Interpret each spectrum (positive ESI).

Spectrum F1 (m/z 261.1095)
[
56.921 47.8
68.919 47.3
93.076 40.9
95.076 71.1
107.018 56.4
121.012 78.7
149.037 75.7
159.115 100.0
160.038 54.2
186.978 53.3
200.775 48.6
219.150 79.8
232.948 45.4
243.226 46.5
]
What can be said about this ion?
No confident match or formula. tR 87 s.

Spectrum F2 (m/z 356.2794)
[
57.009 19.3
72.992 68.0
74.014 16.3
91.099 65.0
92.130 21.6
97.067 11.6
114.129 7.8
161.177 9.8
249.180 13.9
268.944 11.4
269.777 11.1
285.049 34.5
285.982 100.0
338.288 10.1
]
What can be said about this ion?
Ion formula probably C20H38NO4+. Some main peaks are unassigned, so the spectrum may be mixed. tR 87 s.

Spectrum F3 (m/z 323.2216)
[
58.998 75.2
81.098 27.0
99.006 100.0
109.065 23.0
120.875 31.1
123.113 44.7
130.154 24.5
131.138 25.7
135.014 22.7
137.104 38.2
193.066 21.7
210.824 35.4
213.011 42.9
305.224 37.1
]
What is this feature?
Unassigned. tR 87 s.

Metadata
Organism: Homo sapiens
Acquired on: Orbitrap Eclipse
Preparation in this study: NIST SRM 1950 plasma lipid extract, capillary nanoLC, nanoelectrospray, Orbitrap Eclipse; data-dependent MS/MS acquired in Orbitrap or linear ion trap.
Study design: Lipidomics of NIST SRM 1950 reference plasma was used to test a capillary LC/nanoelectrospray method on an Orbitrap Tribrid instrument. MS/MS acquisition in the Orbitrap analyzer was compared with acquisition in the quadrupole linear ion trap (QLT), each in triplicate.
Sample: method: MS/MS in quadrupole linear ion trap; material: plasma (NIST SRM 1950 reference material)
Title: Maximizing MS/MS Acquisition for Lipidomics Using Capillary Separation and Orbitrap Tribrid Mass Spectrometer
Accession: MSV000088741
